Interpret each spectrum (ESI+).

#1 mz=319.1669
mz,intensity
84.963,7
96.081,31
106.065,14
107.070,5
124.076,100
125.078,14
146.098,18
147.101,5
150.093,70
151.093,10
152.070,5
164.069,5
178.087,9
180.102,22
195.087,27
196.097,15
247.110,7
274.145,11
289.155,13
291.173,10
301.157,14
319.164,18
Tentative composition C17H23N2O4+. Retention 3.4 min.
Assigned peaks: 96.081 C6H10N+; 106.065 C7H8N+; 124.076 C7H10NO+; 150.093 C9H12NO+; 178.087 C10H12NO2+; 180.102 C10H14NO2+; 196.097 C10H14NO3+; 247.110 C13H15N2O3+ (loss of C4H8O); 274.145 C16H20NO3+ (loss of CH3NO); 289.155 C16H21N2O3+ (loss of CH2O); 291.173 C16H23N2O3+ (loss of CO); 301.157 C17H21N2O3+ (loss of H2O); 319.164 C17H23N2O4+ precursor

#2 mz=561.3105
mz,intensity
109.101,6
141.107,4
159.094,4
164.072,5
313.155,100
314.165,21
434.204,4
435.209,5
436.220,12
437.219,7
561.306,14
Tentative composition C32H41N4O5+. Retention 3.9 min.
Assigned peaks: 109.101 C8H13+; 164.072 C9H10NO2+; 313.155 C18H21N2O3+; 314.165 C21H20N3+; 435.209 C29H27N2O2+; 437.219 C24H29N4O4+; 561.306 C32H41N4O5+ precursor

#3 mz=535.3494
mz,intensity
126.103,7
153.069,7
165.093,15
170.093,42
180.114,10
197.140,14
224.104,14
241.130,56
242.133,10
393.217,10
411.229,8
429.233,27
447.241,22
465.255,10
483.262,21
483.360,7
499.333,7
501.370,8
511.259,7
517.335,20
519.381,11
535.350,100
Tentative composition C28H47N4O6+. Retention 4.3 min.

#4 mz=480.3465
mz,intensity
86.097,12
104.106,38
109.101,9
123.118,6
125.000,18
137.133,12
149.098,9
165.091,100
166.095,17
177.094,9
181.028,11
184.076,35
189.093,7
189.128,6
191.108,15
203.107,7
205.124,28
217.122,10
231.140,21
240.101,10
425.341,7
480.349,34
Likely formula C24H50NO6P ([M+H]+, ion C24H51NO6P+). Retention 6.7 min.
Assigned peaks: 86.097 C5H12N+; 104.106 C5H14NO+; 109.101 C8H13+; 125.000 C2H6O4P+; 137.133 C10H17+; 149.098 C10H13O+; 165.091 C10H13O2+; 189.128 C13H17O+; 191.108 C12H15O2+; 203.107 C13H15O2+; 205.124 C13H17O2+; 217.122 C14H17O2+; 231.140 C15H19O2+; 425.341 C22H50O5P+ (loss of C2HNO); 480.349 C24H51NO6P+ precursor

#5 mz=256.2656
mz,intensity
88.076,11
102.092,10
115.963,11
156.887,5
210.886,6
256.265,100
Tentative composition C16H34NO+. Retention 7.8 min.

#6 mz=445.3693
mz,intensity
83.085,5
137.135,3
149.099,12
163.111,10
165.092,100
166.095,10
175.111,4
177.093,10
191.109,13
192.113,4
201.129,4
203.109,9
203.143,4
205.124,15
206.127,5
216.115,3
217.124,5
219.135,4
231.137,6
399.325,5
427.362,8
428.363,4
Likely formula C29H48O3 ([M+H]+, ion C29H49O3+). Likely class: Prenol lipids. Retention 8.2 min.
Candidates for C29H48O3 [M+H]+, with the chance of each: Cc1c(C)c2c(c(C)c1O)CC(=O)C(C)(CCCC(C)CCCC(C)CCCC(C)C)O2 (9%); Cc1c(C)c2c(c(C)c1O)CCC(C)(CCCC(C)CCCC(C)CCCC1(C)CO1)O2 (in silico) (7%); Cc1c(C)c2c(c(C)c1O)CCC(C)(CCCC(C)CCCC(C)CCC1OC1(C)C)O2 (in silico) (3%); something else (81%)
Assigned peaks: 83.085 C6H11+; 165.092 C10H13O2+; 177.093 C11H13O2+; 205.124 C13H17O2+; 217.124 C14H17O2+; 231.137 C15H19O2+; 399.325 C27H43O2+ (loss of C2H6O)

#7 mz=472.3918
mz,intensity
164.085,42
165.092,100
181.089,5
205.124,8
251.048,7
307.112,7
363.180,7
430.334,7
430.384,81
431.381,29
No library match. Formula candidates: C27H55NO3P+ (score 0.12, explains 72%). Retention 10.9 min.

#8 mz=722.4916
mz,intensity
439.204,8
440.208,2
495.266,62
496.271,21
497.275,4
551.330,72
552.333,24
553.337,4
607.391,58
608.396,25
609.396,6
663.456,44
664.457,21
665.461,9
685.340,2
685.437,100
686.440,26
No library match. No formula scored well. Retention 11.2 min.

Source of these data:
Organism or sample type: Acinonyx jubatus
Instrument: maXis
Method: C18 UHPLC, maXis Q-TOF, positive mode
Extract: 50% methanol
Material: feces
Treatment: diet transition phase 3
Dataset: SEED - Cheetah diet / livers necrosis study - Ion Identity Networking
Tags: cheetah, liver, diet, food, fecal
